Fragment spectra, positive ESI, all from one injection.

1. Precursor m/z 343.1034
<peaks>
mass:81.0338 | intensity:0.085 | id:C5H5O+
mass:105.0337 | intensity:0.111 | id:C7H5O+
mass:109.0287 | intensity:0.053 | id:C6H5O2+
mass:137.0601 | intensity:0.124 | id:C8H9O2+
mass:140.0471 | intensity:0.063
mass:143.0946 | intensity:0.082
mass:145.0498 | intensity:0.061 | id:C6H9O4+
mass:155.0707 | intensity:0.056 | id:C8H11O3+
mass:163.0758 | intensity:0.183 | id:C10H11O2+
mass:181.0499 | intensity:1.000 | id:C9H9O4+
mass:182.0533 | intensity:0.109
mass:202.1077 | intensity:0.136
mass:243.1471 | intensity:0.111
mass:325.0927 | intensity:0.061 | id:C15H17O8+ loss of H2O
</peaks>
Tentatively COc1cc(C(=O)OCC2OC(O)C(O)C(O)C2O)cc(OC)c1O or a related isomer (C15H20O10, [M+H-H2O]+). Class: Tannins. Estimated probability 0.52. Elutes at 109 s.
Ranked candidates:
  COc1cc(C(=O)OCC2OC(O)C(O)C(O)C2O)cc(OC)c1O as [M+H-H2O]+ (0.52)
  Benzoic acid + 1O, 2MeO, O-Hex, COc1cc(C(=O)OC2OC(CO)C(O)C(O)C2O)cc(OC)c1O as [M+H-H2O]+ (0.09)
  COc1cc2cc(OC)c1OC1OC(COC2=O)C(O)C(O)C1O as [M+H]+ (0.03)
  other (0.36)

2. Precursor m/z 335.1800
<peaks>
mass:71.0495 | intensity:0.040 | id:C4H7O+
mass:81.0701 | intensity:0.041 | id:C6H9+
mass:93.0701 | intensity:0.041 | id:C7H9+
mass:95.0857 | intensity:0.048 | id:C7H11+
mass:97.0649 | intensity:0.039 | id:C6H9O+
mass:99.0442 | intensity:0.063 | id:C5H7O2+
mass:107.0856 | intensity:0.059 | id:C8H11+
mass:109.0649 | intensity:0.055 | id:C7H9O+
mass:123.0807 | intensity:0.050
mass:125.0962 | intensity:0.076
mass:127.0754 | intensity:0.042 | id:C7H11O2+
mass:141.0912 | intensity:0.036 | id:C8H13O2+
mass:317.1734 | intensity:0.043 | id:C17H26NaO4+ loss of H2O
mass:335.1828 | intensity:1.000 | id:C17H28NaO5+ (precursor)
</peaks>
Likely formula C17H28O5 ([M+Na]+, ion C17H28NaO5+). Estimated probability 0.79. Elutes at 151 s.

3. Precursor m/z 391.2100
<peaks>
mass:59.0497 | intensity:0.221 | id:C3H7O+
mass:83.0858 | intensity:0.069 | id:C6H11+
mass:99.0442 | intensity:0.083 | id:C5H7O2+
mass:107.0857 | intensity:0.072 | id:C8H11+
mass:123.0806 | intensity:0.077
mass:125.0963 | intensity:0.141
mass:143.0703 | intensity:0.072 | id:C7H11O3+
mass:149.0235 | intensity:0.174 | id:C8H5O3+
mass:189.1126 | intensity:0.090 | id:C9H17O4+
mass:213.1123 | intensity:0.102 | id:C11H17O4+
mass:227.1278 | intensity:0.095 | id:C12H19O4+
mass:245.1378 | intensity:0.088 | id:C12H21O5+
mass:373.1960 | intensity:0.117
mass:391.2116 | intensity:1.000 | id:C22H31O6+ (precursor)
</peaks>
Best ion formula, uncertain: C22H31O6+. This scan alone may not settle the call. Estimated probability 0.69. Elutes at 154 s.

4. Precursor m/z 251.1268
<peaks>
mass:59.0497 | intensity:0.173 | id:C3H7O+
mass:81.0702 | intensity:0.172 | id:C6H9+
mass:93.0701 | intensity:0.165 | id:C7H9+
mass:95.0493 | intensity:0.156 | id:C6H7O+
mass:95.0858 | intensity:0.163 | id:C7H11+
mass:99.0442 | intensity:0.183 | id:C5H7O2+
mass:109.0649 | intensity:0.192 | id:C7H9O+
mass:111.0806 | intensity:0.155 | id:C7H11O+
mass:123.0807 | intensity:0.255
mass:169.1224 | intensity:0.222 | id:C10H17O2+ loss of C4H2O2
mass:173.0964 | intensity:0.162 | id:C12H13O+ loss of C2H6O3
mass:209.0794 | intensity:0.375
mass:233.1175 | intensity:0.224 | id:C14H17O3+ loss of H2O
mass:251.1261 | intensity:1.000 | id:C14H19O4+ (precursor)
</peaks>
Ion formula C14H19O4+; adduct and structure open. This scan alone may not settle the call. Estimated probability 0.90. Elutes at 106 s.

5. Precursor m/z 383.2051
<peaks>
mass:95.0493 | intensity:0.137 | id:C6H7O+
mass:99.0442 | intensity:0.373 | id:C5H7O2+
mass:107.0858 | intensity:0.108 | id:C8H11+
mass:109.0650 | intensity:0.123 | id:C7H9O+
mass:123.0420 | intensity:0.132
mass:123.0806 | intensity:0.152
mass:125.0963 | intensity:0.115
mass:165.0911 | intensity:0.120 | id:C10H13O2+
mass:183.1022 | intensity:0.113 | id:C10H15O3+
mass:267.1203 | intensity:0.283
mass:290.2112 | intensity:0.755
mass:291.2158 | intensity:0.169
mass:365.1952 | intensity:0.133 | id:C20H29O6+ loss of H2O
mass:383.2055 | intensity:1.000 | id:C20H31O7+ (precursor)
</peaks>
Best ion formula, uncertain: C20H31O7+. This scan alone may not settle the call. Estimated probability 0.74. Elutes at 150 s.

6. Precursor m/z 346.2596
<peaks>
mass:59.0497 | intensity:0.156 | id:C3H7O+
mass:60.0449 | intensity:1.000
mass:81.0701 | intensity:0.131 | id:C6H9+
mass:95.0857 | intensity:0.148 | id:C7H11+
mass:99.0442 | intensity:0.152 | id:C5H7O2+
mass:99.0806 | intensity:0.127 | id:C6H11O+
mass:107.0856 | intensity:0.157 | id:C8H11+
mass:123.0806 | intensity:0.161
mass:125.0963 | intensity:0.311
mass:155.1068 | intensity:0.138 | id:C9H15O2+
mass:225.1125 | intensity:0.190
mass:293.1749 | intensity:0.142
mass:311.1853 | intensity:0.198
mass:346.2599 | intensity:0.163 | id:C18H36NO5+ (precursor)
</peaks>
Best ion formula, uncertain: C18H36NO5+. This scan alone may not settle the call. Estimated probability 0.78. Elutes at 150 s.

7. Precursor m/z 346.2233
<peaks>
mass:59.0496 | intensity:0.561 | id:C3H7O+
mass:71.0495 | intensity:0.374 | id:C4H7O+
mass:81.0701 | intensity:0.222 | id:C6H9+
mass:85.0650 | intensity:0.214 | id:C5H9O+
mass:95.0856 | intensity:0.257 | id:C7H11+
mass:97.1013 | intensity:0.307 | id:C7H13+
mass:107.0856 | intensity:0.734 | id:C8H11+
mass:123.0806 | intensity:0.210
mass:125.0599 | intensity:0.300 | id:C7H9O2+
mass:125.0962 | intensity:1.000
mass:127.0754 | intensity:0.190 | id:C7H11O2+
mass:143.1068 | intensity:0.671 | id:C8H15O2+
mass:293.1747 | intensity:0.366 | id:C17H25O4+ loss of 2 H2O + NH3
mass:311.1850 | intensity:0.259 | id:C17H27O5+ loss of H2O + NH3
</peaks>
Likely formula C17H28O6 ([M+NH4]+, ion C17H32NO6+). Estimated probability 0.83. Elutes at 148 s.

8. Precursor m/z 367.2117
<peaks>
mass:71.0495 | intensity:0.188 | id:C4H7O+
mass:93.0700 | intensity:0.155 | id:C7H9+
mass:95.0492 | intensity:0.123 | id:C6H7O+
mass:95.0856 | intensity:0.116 | id:C7H11+
mass:99.0442 | intensity:0.705 | id:C5H7O2+
mass:109.0649 | intensity:0.229 | id:C7H9O+
mass:123.0806 | intensity:0.176
mass:125.0598 | intensity:0.117 | id:C7H9O2+
mass:137.0963 | intensity:0.140 | id:C9H13O+
mass:165.0908 | intensity:0.265 | id:C10H13O2+
mass:183.1018 | intensity:0.137 | id:C10H15O3+
mass:219.0056 | intensity:0.145
mass:349.2004 | intensity:0.130 | id:C20H29O5+ loss of H2O
mass:367.2103 | intensity:1.000 | id:C20H31O6+ (precursor)
</peaks>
Best ion formula, uncertain: C20H31O6+. Estimated probability 0.67. Elutes at 155 s.

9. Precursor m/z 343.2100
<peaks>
mass:59.0497 | intensity:1.000 | id:C3H7O+
mass:71.0495 | intensity:0.070 | id:C4H7O+
mass:95.0856 | intensity:0.065 | id:C7H11+
mass:99.0442 | intensity:0.171 | id:C5H7O2+
mass:105.0336 | intensity:0.096 | id:C7H5O+
mass:107.0856 | intensity:0.063 | id:C8H11+
mass:109.0650 | intensity:0.088 | id:C7H9O+
mass:123.0806 | intensity:0.065
mass:125.0963 | intensity:0.070
mass:127.0756 | intensity:0.088 | id:C7H11O2+
mass:137.0599 | intensity:0.063 | id:C8H9O2+
mass:163.0756 | intensity:0.126 | id:C10H11O2+
mass:181.0498 | intensity:0.128 | id:C9H9O4+
mass:291.1963 | intensity:0.072
</peaks>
Best ion formula, uncertain: C18H31O6+. Estimated probability 0.78. Elutes at 154 s.

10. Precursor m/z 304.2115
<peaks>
mass:95.0492 | intensity:0.389 | id:C6H7O+
mass:99.0442 | intensity:1.000 | id:C5H7O2+
mass:123.0443 | intensity:0.476 | id:C7H7O2+
mass:123.0804 | intensity:0.382
mass:137.0601 | intensity:0.570 | id:C8H9O2+
mass:139.0394 | intensity:0.536 | id:C7H7O3+
mass:151.0393 | intensity:0.940 | id:C8H7O3+
mass:197.0447 | intensity:0.853
mass:205.1223 | intensity:0.402 | id:C13H17O2+ loss of C2H13NO3
mass:223.1330 | intensity:0.486 | id:C13H19O3+ loss of C2H11NO2
mass:241.0704 | intensity:0.436
mass:241.1433 | intensity:0.492 | id:C13H21O4+ loss of C2H9NO
mass:251.1281 | intensity:0.716
mass:269.1385 | intensity:0.483
</peaks>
Best ion formula, uncertain: C15H30NO5+. This ion alone may not settle the call. Estimated probability 0.58. Elutes at 103 s.

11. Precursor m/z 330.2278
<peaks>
mass:93.0700 | intensity:0.165 | id:C7H9+
mass:95.0857 | intensity:0.192 | id:C7H11+
mass:107.0857 | intensity:0.206 | id:C8H11+
mass:109.1014 | intensity:0.221 | id:C8H13+
mass:125.0599 | intensity:0.554 | id:C7H9O2+
mass:149.1328 | intensity:0.190 | id:C11H17+
mass:153.0912 | intensity:0.210 | id:C9H13O2+
mass:167.1069 | intensity:0.208 | id:C10H15O2+
mass:167.1433 | intensity:0.412 | id:C11H19O+
mass:195.1018 | intensity:0.341
mass:209.1174 | intensity:0.169
mass:213.1124 | intensity:0.547 | id:C11H17O4+
mass:277.1797 | intensity:1.000 | id:C17H25O3+ loss of 2 H2O + NH3
mass:278.1831 | intensity:0.168
</peaks>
Likely formula C17H28O5 ([M+NH4]+, ion C17H32NO5+). Estimated probability 0.90. Elutes at 146 s.

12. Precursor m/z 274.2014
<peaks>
mass:95.0856 | intensity:0.432 | id:C7H11+
mass:98.9755 | intensity:0.358
mass:99.0442 | intensity:0.579 | id:C5H7O2+
mass:119.0857 | intensity:0.427 | id:C9H11+
mass:123.0806 | intensity:0.522
mass:137.0962 | intensity:0.398 | id:C9H13O+
mass:141.0911 | intensity:0.450 | id:C8H13O2+
mass:153.0912 | intensity:0.577
mass:169.0862 | intensity:1.000
mass:181.0861 | intensity:0.356
mass:211.1329 | intensity:0.466 | id:C12H19O3+ loss of C2H9NO
mass:215.1279 | intensity:0.639 | id:C11H19O4+ loss of C3H9N
mass:221.1177 | intensity:0.426
mass:239.1280 | intensity:0.651
</peaks>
Likely formula C14H28NO4 ([M]+, ion C14H28NO4+). This scan alone may not settle the call. Estimated probability 0.79. Elutes at 113 s.
Ranked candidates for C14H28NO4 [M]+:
  2-(8-carboxyoctanoyloxy)ethyl-trimethylazanium, C[N+](C)(C)CCOC(=O)CCCCCCCC(=O)O (in silico) (0.10)
  other (0.90)

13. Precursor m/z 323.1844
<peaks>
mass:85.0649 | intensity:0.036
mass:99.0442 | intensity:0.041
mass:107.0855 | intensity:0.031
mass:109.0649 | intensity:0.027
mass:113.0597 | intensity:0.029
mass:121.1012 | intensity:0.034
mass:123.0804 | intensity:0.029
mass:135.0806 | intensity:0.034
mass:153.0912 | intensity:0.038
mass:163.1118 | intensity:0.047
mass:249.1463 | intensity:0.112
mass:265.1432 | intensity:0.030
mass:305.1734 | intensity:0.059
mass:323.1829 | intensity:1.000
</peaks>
Mass differences fit H2O to 305.1734. Small ions: 121.1012 C9H13+, 107.0855 C8H11+. Ranked ion formulas (unconfirmed): C16H28NaO5+, score 0.14. Elutes at 156 s.

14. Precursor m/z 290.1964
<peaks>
mass:99.0441 | intensity:0.193 | id:C5H7O2+
mass:109.0648 | intensity:0.147 | id:C7H9O+
mass:123.0443 | intensity:0.548 | id:C7H7O2+
mass:125.0599 | intensity:0.197 | id:C7H9O2+
mass:127.0390 | intensity:0.142 | id:C6H7O3+
mass:139.0393 | intensity:1.000 | id:C7H7O3+
mass:147.0442 | intensity:0.185 | id:C9H7O2+
mass:153.0918 | intensity:0.131 | id:C9H13O2+
mass:165.0550 | intensity:0.181
mass:195.1020 | intensity:0.163 | id:C11H15O3+ loss of C3H13NO2
mass:209.1179 | intensity:0.242 | id:C12H17O3+ loss of C2H11NO2
mass:227.1281 | intensity:0.220 | id:C12H19O4+ loss of C2H9NO
mass:237.1125 | intensity:0.278
mass:255.1232 | intensity:0.236
</peaks>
Best ion formula, uncertain: C14H28NO5+. This scan alone may not settle the call. Estimated probability 0.72. Elutes at 96 s.

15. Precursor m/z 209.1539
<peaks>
mass:71.0495 | intensity:0.547 | id:C4H7O+
mass:85.0650 | intensity:0.349 | id:C5H9O+
mass:93.0700 | intensity:0.628 | id:C7H9+
mass:95.0856 | intensity:0.454 | id:C7H11+
mass:106.0415 | intensity:0.423 | id:C7H6O+•
mass:107.0857 | intensity:0.466 | id:C8H11+
mass:119.0857 | intensity:0.376 | id:C9H11+ loss of C4H10O2
mass:121.0649 | intensity:0.584 | id:C8H9O+ loss of C5H12O
mass:123.0806 | intensity:0.401
mass:133.1013 | intensity:0.615 | id:C10H13+ loss of C3H8O2
mass:135.1170 | intensity:0.409 | id:C10H15+ loss of C3H6O2
mass:149.0600 | intensity:0.794
mass:151.1120 | intensity:1.000 | id:C10H15O+ loss of C3H6O
mass:163.1120 | intensity:0.412 | id:C11H15O+ loss of C2H6O
</peaks>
Likely formula C13H20O2 ([M+H]+, ion C13H21O2+). Estimated probability 0.85. Elutes at 159 s.
Ranked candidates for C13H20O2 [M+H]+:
  CC(=O)C=CC12OC1(C)CCCC2(C)C (0.39)
  CC(=O)C=CC1C(C)=CC(O)CC1(C)C (0.05)
  other (0.56)

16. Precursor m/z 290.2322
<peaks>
mass:99.0442 | intensity:0.398 | id:C5H7O2+
mass:109.0650 | intensity:0.249 | id:C7H9O+
mass:123.0806 | intensity:0.427
mass:127.1120 | intensity:0.259 | id:C8H15O+
mass:133.1013 | intensity:0.226 | id:C10H13+
mass:135.0807 | intensity:0.218 | id:C9H11O+
mass:141.0913 | intensity:0.322 | id:C8H13O2+
mass:149.0965 | intensity:0.223 | id:C10H13O+
mass:151.1121 | intensity:0.234 | id:C10H15O+
mass:191.1436 | intensity:0.231 | id:C13H19O+ loss of C2H13NO3
mass:195.1018 | intensity:0.254
mass:209.1540 | intensity:1.000 | id:C13H21O2+ loss of C2H11NO2
mass:227.1644 | intensity:0.310 | id:C13H23O3+ loss of C2H9NO
mass:255.1228 | intensity:0.384
</peaks>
Likely formula C15H28O4 ([M+NH4]+, ion C15H32NO4+). Estimated probability 0.80. Elutes at 118 s.

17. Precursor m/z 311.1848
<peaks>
mass:71.0495 | intensity:0.177 | id:C4H7O+
mass:99.0442 | intensity:0.280 | id:C5H7O2+
mass:107.0857 | intensity:0.222 | id:C8H11+
mass:109.0649 | intensity:0.214 | id:C7H9O+
mass:109.1013 | intensity:0.200 | id:C8H13+
mass:123.0806 | intensity:0.244
mass:125.0599 | intensity:0.177 | id:C7H9O2+
mass:125.0963 | intensity:0.302
mass:127.1119 | intensity:0.199 | id:C8H15O+
mass:155.1069 | intensity:0.211 | id:C9H15O2+
mass:211.0758 | intensity:0.302
mass:237.0914 | intensity:1.000
mass:238.0947 | intensity:0.203
mass:311.1835 | intensity:0.802 | id:C17H27O5+ (precursor)
</peaks>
Best ion formula, uncertain: C17H27O5+. This ion alone may not settle the call. Estimated probability 0.89. Elutes at 122 s.

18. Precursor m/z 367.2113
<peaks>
mass:95.0492 | intensity:0.024 | id:C6H7O+
mass:99.0442 | intensity:0.054 | id:C5H7O2+
mass:107.0857 | intensity:0.018 | id:C8H11+
mass:109.0650 | intensity:0.024 | id:C7H9O+
mass:123.0805 | intensity:0.019
mass:125.0593 | intensity:0.017 | id:C7H9O2+
mass:165.0912 | intensity:0.024 | id:C10H13O2+
mass:183.1018 | intensity:0.017 | id:C10H15O3+
mass:211.0944 | intensity:0.089 | id:C9H16NaO4+
mass:251.0884 | intensity:0.017 | id:C11H16NaO5+
mass:309.1675 | intensity:0.018 | id:C15H26NaO5+ loss of C3H6O
mass:349.1627 | intensity:0.038
mass:349.2001 | intensity:0.045 | id:C18H30NaO5+ loss of H2O
mass:367.2103 | intensity:1.000 | id:C18H32NaO6+ (precursor)
</peaks>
Likely formula C18H32O6 ([M+Na]+, ion C18H32NaO6+). This scan alone may not settle the call. Estimated probability 0.85. Elutes at 133 s.

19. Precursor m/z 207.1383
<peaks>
mass:85.0286 | intensity:1.000 | id:C4H5O2+
mass:105.0701 | intensity:0.187 | id:C8H9+
mass:109.1014 | intensity:0.172 | id:C8H13+ loss of C5H6O2
mass:119.0857 | intensity:0.203 | id:C9H11+ loss of C4H8O2
mass:121.1014 | intensity:0.131 | id:C9H13+ loss of C4H6O2
mass:123.1170 | intensity:0.814 | id:C9H15+ loss of C4H4O2
mass:125.0599 | intensity:0.112 | id:C7H9O2+ loss of C6H10
mass:143.1069 | intensity:0.250 | id:C8H15O2+ loss of C5H4
mass:145.1014 | intensity:0.155 | id:C11H13+ loss of C2H6O2
mass:147.1171 | intensity:0.293 | id:C11H15+ loss of C2H4O2
mass:149.0964 | intensity:0.266 | id:C10H13O+ loss of C3H6O
mass:171.1021 | intensity:0.232
mass:189.1277 | intensity:0.156 | id:C13H17O+ loss of H2O
mass:207.1383 | intensity:0.608 | id:C13H19O2+ (precursor)
</peaks>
Likely formula C13H18O2 ([M+H]+, ion C13H19O2+). Estimated probability 0.74. Elutes at 102 s.

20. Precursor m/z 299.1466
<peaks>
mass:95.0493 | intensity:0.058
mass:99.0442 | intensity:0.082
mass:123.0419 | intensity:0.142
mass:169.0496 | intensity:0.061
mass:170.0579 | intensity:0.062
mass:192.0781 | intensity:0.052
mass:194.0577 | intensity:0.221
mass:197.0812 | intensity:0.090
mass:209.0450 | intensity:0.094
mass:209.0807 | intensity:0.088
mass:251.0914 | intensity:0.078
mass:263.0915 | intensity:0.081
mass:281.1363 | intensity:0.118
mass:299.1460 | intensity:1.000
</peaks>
Ion formula C13H24NaO6+; adduct and structure open. This scan alone may not settle the call. Elutes at 96 s.

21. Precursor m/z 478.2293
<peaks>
mass:69.0339 | intensity:0.087 | id:C4H5O+
mass:73.0287 | intensity:0.092 | id:C3H5O2+
mass:85.0286 | intensity:0.218 | id:C4H5O2+
mass:97.0286 | intensity:0.174 | id:C5H5O2+
mass:107.0493 | intensity:1.000 | id:C7H7O+
mass:108.0527 | intensity:0.210
mass:115.0393 | intensity:0.130 | id:C5H7O3+
mass:127.0394 | intensity:0.095 | id:C6H7O3+
mass:133.0498 | intensity:0.119 | id:C5H9O4+
mass:145.0498 | intensity:0.106 | id:C6H9O4+
mass:149.0964 | intensity:0.343 | id:C10H13O+
mass:185.0813 | intensity:0.208 | id:C9H13O4+
mass:209.0806 | intensity:0.209 | id:C11H13O4+
mass:227.0915 | intensity:0.086 | id:C11H15O5+
</peaks>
[M+NH4]+ of C21H32O11; probably CC(CCc1ccc(O)cc1)OC1OC(COC2OCC(O)(CO)C2O)C(O)C(O)C1O or a near isomer. Class: Fatty Acyls. Estimated probability 0.87. Elutes at 99 s.
Ranked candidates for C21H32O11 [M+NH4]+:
  CC(CCc1ccc(O)cc1)OC1OC(COC2OC(CO)C(O)C2O)C(O)C(O)C1O (0.20)
  CC(CCc1ccc(O)cc1)OC1OC(COC2OCC(O)(CO)C2O)C(O)C(O)C1O (0.08)
  CC(CCc1ccc(O)cc1)OC1OC(COC2OCC(O)C(O)C2O)C(O)C(O)C1O (0.07)
  other (0.65)

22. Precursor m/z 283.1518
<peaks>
mass:95.0492 | intensity:0.034 | id:C6H7O+
mass:99.0442 | intensity:0.062 | id:C5H7O2+
mass:109.0649 | intensity:0.029 | id:C7H9O+
mass:111.0805 | intensity:0.027 | id:C7H11O+
mass:123.0805 | intensity:0.025
mass:125.0598 | intensity:0.028 | id:C7H9O2+
mass:139.0755 | intensity:0.038 | id:C8H11O2+
mass:149.0598 | intensity:0.038 | id:C9H9O2+
mass:205.1227 | intensity:0.032 | id:C13H17O2+ loss of H7NaO3
mass:229.1225 | intensity:0.023
mass:247.1329 | intensity:0.051
mass:265.1414 | intensity:0.259 | id:C13H22NaO4+ loss of H2O
mass:266.1450 | intensity:0.049
mass:283.1514 | intensity:1.000 | id:C13H24NaO5+ (precursor)
</peaks>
Likely formula C13H24O5 ([M+Na]+, ion C13H24NaO5+). This scan alone may not settle the call. Estimated probability 0.78. Elutes at 116 s.

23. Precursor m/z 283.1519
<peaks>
mass:89.0597 | intensity:0.010 | id:C4H9O2+
mass:95.0493 | intensity:0.008 | id:C6H7O+
mass:99.0443 | intensity:0.012 | id:C5H7O2+
mass:107.0854 | intensity:0.006 | id:C8H11+
mass:109.0647 | intensity:0.007 | id:C7H9O+
mass:123.0804 | intensity:0.009
mass:125.0599 | intensity:0.009 | id:C7H9O2+
mass:205.1222 | intensity:0.008 | id:C13H17O2+ loss of H7NaO3
mass:225.1103 | intensity:0.022 | id:C10H18NaO4+ loss of C3H6O
mass:247.1341 | intensity:0.010
mass:265.1047 | intensity:0.010
mass:265.1412 | intensity:0.037 | id:C13H22NaO4+ loss of H2O
mass:266.1434 | intensity:0.007
mass:283.1512 | intensity:1.000 | id:C13H24NaO5+ (precursor)
</peaks>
Likely formula C13H24O5 ([M+Na]+, ion C13H24NaO5+). Estimated probability 0.88. Elutes at 94 s.

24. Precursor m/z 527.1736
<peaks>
mass:137.0601 | intensity:0.203 | id:C8H9O2+
mass:140.0684 | intensity:1.000
mass:151.0757 | intensity:0.195 | id:C9H11O2+
mass:220.0710 | intensity:0.098
mass:267.1208 | intensity:0.312 | id:C12H20NaO5+
mass:269.1356 | intensity:0.111 | id:C12H22NaO5+
mass:281.1368 | intensity:0.168
mass:283.1158 | intensity:0.103 | id:C12H20NaO6+
mass:283.1518 | intensity:0.425 | id:C13H24NaO5+
mass:299.1278 | intensity:0.125 | id:C16H20NaO4+
mass:317.1384 | intensity:0.378
mass:318.1432 | intensity:0.116
mass:329.0831 | intensity:0.105 | id:C12H18NaO9+
mass:527.1744 | intensity:0.762 | id:C22H32NaO13+ (precursor)
</peaks>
Best ion formula, uncertain: C22H32NaO13+. Estimated probability 0.67. Elutes at 105 s.

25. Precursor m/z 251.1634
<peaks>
mass:81.0701 | intensity:0.289 | id:C6H9+
mass:85.0649 | intensity:0.295 | id:C5H9O+
mass:93.0700 | intensity:0.284 | id:C7H9+
mass:95.0493 | intensity:0.302 | id:C6H7O+
mass:95.0856 | intensity:0.334 | id:C7H11+
mass:99.0441 | intensity:0.320 | id:C5H7O2+
mass:123.0806 | intensity:0.445
mass:145.1015 | intensity:0.282 | id:C11H13+
mass:147.1170 | intensity:0.488 | id:C11H15+
mass:168.1019 | intensity:0.309
mass:229.0749 | intensity:1.000
mass:233.1539 | intensity:0.312 | id:C15H21O2+ loss of H2O
mass:247.0855 | intensity:0.375
mass:251.1626 | intensity:0.637 | id:C15H23O3+ (precursor)
</peaks>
Ion formula C15H23O3+; adduct and structure open. This scan alone may not settle the call. Estimated probability 0.96. Elutes at 147 s.

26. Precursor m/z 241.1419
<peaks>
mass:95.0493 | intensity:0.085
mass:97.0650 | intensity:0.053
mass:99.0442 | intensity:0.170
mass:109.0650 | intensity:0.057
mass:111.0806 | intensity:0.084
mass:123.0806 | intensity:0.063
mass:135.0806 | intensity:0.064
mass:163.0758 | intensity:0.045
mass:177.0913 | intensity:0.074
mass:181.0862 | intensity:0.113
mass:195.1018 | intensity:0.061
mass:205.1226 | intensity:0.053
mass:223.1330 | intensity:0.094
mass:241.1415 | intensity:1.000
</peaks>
Ranked ion formulas (unconfirmed): C13H21O4+, score 0.83. Top candidate: [M+H]+ of C13H20O4. Assuming C13H21O4+: fragments: 223.1330 C13H19O3+, 205.1226 C13H17O2+, 195.1018 C11H15O3+, 181.0862 C10H13O3+, 177.0913 C11H13O2+, 163.0758 C10H11O2+, 135.0806 C9H11O+, 111.0806 C7H11O+, 109.0650 C7H9O+, 99.0442 C5H7O2+, 97.0650 C6H9O+, 95.0493 C6H7O+. Elutes at 105 s.

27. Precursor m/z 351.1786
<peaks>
mass:85.0651 | intensity:0.014 | id:C5H9O+
mass:93.0701 | intensity:0.017 | id:C7H9+
mass:95.0857 | intensity:0.015 | id:C7H11+
mass:99.0442 | intensity:0.041 | id:C5H7O2+
mass:107.0858 | intensity:0.016 | id:C8H11+
mass:109.0651 | intensity:0.023 | id:C7H9O+
mass:123.0806 | intensity:0.021
mass:125.0962 | intensity:0.016
mass:135.0808 | intensity:0.018 | id:C9H11O+
mass:149.0964 | intensity:0.017 | id:C10H13O+
mass:223.1314 | intensity:0.030 | id:C11H20NaO3+
mass:251.1256 | intensity:0.016 | id:C12H20NaO4+
mass:333.1676 | intensity:0.054 | id:C17H26NaO5+ loss of H2O
mass:351.1783 | intensity:1.000 | id:C17H28NaO6+ (precursor)
</peaks>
Likely formula C17H28O6 ([M+Na]+, ion C17H28NaO6+). Estimated probability 0.80. Elutes at 138 s.

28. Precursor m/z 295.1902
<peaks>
mass:93.0700 | intensity:0.487 | id:C7H9+
mass:95.0857 | intensity:0.604 | id:C7H11+
mass:99.0442 | intensity:1.000 | id:C5H7O2+
mass:99.0806 | intensity:0.382 | id:C6H11O+
mass:107.0857 | intensity:0.562 | id:C8H11+
mass:109.0650 | intensity:0.502 | id:C7H9O+
mass:123.0806 | intensity:0.497
mass:125.0963 | intensity:0.741
mass:133.1013 | intensity:0.405 | id:C10H13+
mass:135.0806 | intensity:0.710 | id:C9H11O+
mass:137.0963 | intensity:0.361 | id:C9H13O+
mass:159.1171 | intensity:0.587 | id:C12H15+
mass:181.0498 | intensity:0.705 | id:C9H9O4+
mass:237.0914 | intensity:0.507
</peaks>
Likely formula C17H26O4 ([M+H]+, ion C17H27O4+). Estimated probability 0.82. Elutes at 139 s.

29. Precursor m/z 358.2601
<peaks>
mass:81.0701 | intensity:0.157 | id:C6H9+
mass:95.0856 | intensity:0.181 | id:C7H11+
mass:99.0441 | intensity:0.131 | id:C5H7O2+
mass:107.0856 | intensity:0.134 | id:C8H11+
mass:123.0806 | intensity:0.128
mass:125.0962 | intensity:0.187
mass:127.1119 | intensity:0.147 | id:C8H15O+
mass:153.0912 | intensity:0.152 | id:C9H13O2+
mass:155.1069 | intensity:0.164 | id:C9H15O2+
mass:209.1174 | intensity:1.000
mass:210.1208 | intensity:0.135
mass:277.1797 | intensity:0.160 | id:C17H25O3+ loss of C2H11NO2
mass:295.1899 | intensity:0.786 | id:C17H27O4+ loss of C2H9NO
mass:296.1934 | intensity:0.157
</peaks>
Best ion formula, uncertain: C19H36NO5+. Estimated probability 0.55. Elutes at 163 s.

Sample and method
Species: Homo sapiens
MS platform: Q Exactive
Sample metadata: extract: ethanol-water (9:1); material: arm skin swab; time: day 3; method: C18 reverse phase, positive ESI, Q Exactive
Keywords: SEED, untargeted metabolomics, fecal
